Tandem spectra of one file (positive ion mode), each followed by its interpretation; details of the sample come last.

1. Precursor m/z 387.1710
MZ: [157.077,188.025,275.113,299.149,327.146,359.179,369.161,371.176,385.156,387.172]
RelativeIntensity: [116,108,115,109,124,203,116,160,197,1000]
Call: Tentative composition C24H23N2O3+. tR 1.7 min.

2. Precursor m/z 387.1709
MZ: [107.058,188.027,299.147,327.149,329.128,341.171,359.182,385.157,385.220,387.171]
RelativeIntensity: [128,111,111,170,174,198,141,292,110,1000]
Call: Tentative composition C24H23N2O3+. tR 1.7 min.

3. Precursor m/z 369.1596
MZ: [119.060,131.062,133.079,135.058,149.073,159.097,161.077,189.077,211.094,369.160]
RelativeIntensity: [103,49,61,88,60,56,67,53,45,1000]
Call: Tentative composition C24H21N2O2+. This ion alone may not settle the call. tR 1.7 min.

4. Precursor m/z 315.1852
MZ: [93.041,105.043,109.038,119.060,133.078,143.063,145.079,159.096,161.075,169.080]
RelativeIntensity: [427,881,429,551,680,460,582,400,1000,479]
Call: Fragments with one fitting formula: 119.060 C7H7N2+. Formula: undetermined. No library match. tR 1.8 min.

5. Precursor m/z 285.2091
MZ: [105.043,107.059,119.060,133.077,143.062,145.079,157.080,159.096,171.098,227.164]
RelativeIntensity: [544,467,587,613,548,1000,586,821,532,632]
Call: Formula: undetermined. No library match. tR 1.7 min.

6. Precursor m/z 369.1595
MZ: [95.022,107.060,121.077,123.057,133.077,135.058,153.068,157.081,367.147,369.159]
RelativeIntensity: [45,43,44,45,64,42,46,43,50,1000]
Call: Tentative composition C24H21N2O2+. This ion alone may not settle the call. tR 1.6 min.

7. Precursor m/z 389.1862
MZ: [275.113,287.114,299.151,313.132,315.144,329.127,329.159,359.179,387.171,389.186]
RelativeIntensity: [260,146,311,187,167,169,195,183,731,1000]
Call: Tentative composition C19H26ClN6O+. A better scan would help confirm this. tR 1.6 min.

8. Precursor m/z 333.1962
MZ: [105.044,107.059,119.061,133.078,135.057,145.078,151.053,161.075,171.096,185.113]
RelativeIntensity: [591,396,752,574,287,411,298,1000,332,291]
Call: Formula: undetermined. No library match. tR 1.6 min.

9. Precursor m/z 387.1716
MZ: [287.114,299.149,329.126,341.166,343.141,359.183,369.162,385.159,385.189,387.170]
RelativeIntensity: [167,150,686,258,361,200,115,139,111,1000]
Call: Tentative composition C24H23N2O3+. A better scan would help confirm this. tR 1.8 min.

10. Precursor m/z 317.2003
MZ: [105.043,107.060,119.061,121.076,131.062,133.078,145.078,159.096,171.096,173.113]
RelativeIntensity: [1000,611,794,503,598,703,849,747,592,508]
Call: Fragments with one fitting formula: 107.060 C6H7N2+. Formula: undetermined. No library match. tR 1.9 min.

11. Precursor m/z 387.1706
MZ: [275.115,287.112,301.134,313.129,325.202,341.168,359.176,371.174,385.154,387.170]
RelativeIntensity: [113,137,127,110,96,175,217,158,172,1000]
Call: Tentative composition C24H23N2O3+. A better scan would help confirm this. tR 1.6 min.

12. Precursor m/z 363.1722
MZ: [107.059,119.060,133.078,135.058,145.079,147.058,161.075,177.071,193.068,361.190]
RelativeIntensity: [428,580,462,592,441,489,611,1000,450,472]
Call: Fragments with one fitting formula: 119.060 C7H7N2+. Formula: undetermined. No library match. tR 1.6 min.

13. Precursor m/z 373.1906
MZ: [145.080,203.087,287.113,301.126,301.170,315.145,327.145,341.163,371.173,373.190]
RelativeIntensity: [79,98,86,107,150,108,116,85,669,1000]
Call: Mass differences fit CH4O to 341.163. Formula: undetermined. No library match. tR 1.9 min.

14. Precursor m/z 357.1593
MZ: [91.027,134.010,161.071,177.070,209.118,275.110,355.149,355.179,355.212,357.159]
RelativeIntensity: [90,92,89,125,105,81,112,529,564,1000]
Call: Formula: undetermined. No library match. tR 1.9 min.

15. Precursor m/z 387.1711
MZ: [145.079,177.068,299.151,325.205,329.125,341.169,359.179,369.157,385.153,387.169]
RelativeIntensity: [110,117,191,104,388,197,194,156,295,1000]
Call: Formula: undetermined. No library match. tR 1.9 min.

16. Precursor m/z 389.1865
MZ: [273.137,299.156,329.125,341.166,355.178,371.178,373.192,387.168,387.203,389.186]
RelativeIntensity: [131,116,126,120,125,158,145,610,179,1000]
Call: Formula: undetermined. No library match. tR 1.8 min.

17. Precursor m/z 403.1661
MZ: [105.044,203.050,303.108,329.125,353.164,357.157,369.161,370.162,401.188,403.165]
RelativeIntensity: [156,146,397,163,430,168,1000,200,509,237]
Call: Formula: undetermined. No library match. tR 1.7 min.

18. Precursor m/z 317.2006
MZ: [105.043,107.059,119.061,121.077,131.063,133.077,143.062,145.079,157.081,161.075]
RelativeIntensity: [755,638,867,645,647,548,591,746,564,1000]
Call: Fragments with one fitting formula: 119.061 C7H7N2+. Formula: undetermined. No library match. tR 1.7 min.

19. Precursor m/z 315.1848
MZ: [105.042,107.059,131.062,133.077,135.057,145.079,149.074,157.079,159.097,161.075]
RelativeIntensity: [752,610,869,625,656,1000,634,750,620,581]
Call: Formula: undetermined. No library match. tR 1.8 min.

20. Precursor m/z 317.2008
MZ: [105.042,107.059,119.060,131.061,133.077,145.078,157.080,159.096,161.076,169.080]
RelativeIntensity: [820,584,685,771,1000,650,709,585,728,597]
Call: Fragments with one fitting formula: 119.060 C7H7N2+. Formula: undetermined. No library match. tR 1.7 min.

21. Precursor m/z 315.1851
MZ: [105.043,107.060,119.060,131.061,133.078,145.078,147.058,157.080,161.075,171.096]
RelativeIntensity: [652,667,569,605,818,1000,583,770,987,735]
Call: Fragments with one fitting formula: 107.060 C6H7N2+. Formula: undetermined. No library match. tR 1.6 min.

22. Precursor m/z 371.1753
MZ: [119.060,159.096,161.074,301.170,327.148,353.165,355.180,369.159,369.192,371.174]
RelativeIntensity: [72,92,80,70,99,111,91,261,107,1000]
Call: Mass differences fit H2O to 353.165. Formula: undetermined. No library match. tR 1.9 min.

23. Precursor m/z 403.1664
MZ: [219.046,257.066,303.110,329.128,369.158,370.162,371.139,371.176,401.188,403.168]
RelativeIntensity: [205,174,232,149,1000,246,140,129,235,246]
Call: Mass differences fit CH4O to 371.139. Formula: undetermined. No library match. tR 1.7 min.

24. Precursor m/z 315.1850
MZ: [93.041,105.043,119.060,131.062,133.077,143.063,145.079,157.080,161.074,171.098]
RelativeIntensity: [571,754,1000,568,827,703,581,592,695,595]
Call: Fragments with one fitting formula: 119.060 C7H7N2+. Formula: undetermined. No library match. tR 1.8 min.

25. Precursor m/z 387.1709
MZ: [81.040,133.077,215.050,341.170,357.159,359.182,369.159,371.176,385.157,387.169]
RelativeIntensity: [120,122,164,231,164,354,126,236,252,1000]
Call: Tentative composition C24H23N2O3+. A better scan would help confirm this. tR 1.7 min.

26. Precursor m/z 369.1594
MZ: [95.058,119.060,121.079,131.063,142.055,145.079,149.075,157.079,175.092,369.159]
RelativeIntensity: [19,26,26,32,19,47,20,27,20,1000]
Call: Tentative composition C24H21N2O2+. This ion alone may not settle the call. tR 1.7 min.

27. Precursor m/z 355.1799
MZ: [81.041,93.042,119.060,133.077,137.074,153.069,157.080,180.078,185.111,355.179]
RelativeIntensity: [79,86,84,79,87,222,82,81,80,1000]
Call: Fragments with one fitting formula: 119.060 C7H7N2+. Formula: undetermined. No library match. tR 1.8 min.

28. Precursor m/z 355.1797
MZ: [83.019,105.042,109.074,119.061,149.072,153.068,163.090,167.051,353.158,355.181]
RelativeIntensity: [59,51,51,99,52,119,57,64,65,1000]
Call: Formula: undetermined. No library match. tR 1.8 min.

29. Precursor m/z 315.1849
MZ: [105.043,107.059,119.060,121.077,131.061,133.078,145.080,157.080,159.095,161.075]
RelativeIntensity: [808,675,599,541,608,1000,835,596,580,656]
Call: Fragments with one fitting formula: 119.060 C7H7N2+. Formula: undetermined. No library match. tR 1.8 min.

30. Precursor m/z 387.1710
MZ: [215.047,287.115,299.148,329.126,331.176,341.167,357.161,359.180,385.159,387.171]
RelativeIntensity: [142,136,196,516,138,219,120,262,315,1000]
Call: Tentative composition C24H23N2O3+. A better scan would help confirm this. tR 1.9 min.

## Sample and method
Organism: Sarcophyton glaucum
Mass spectrometer: maXis
Study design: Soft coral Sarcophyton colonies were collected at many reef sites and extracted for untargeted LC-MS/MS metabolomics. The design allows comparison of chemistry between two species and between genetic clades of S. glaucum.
Extract: dichloromethane-methanol (1:1)
Genotype: clade D
Method: C18 reverse phase, ESI positive, maXis
Latitude and longitude as deposited: 7.70 N, 134.56 E
Material: soft coral tissue, dried
Title: Sarcophyton coral samples from Palau
Keywords: coral
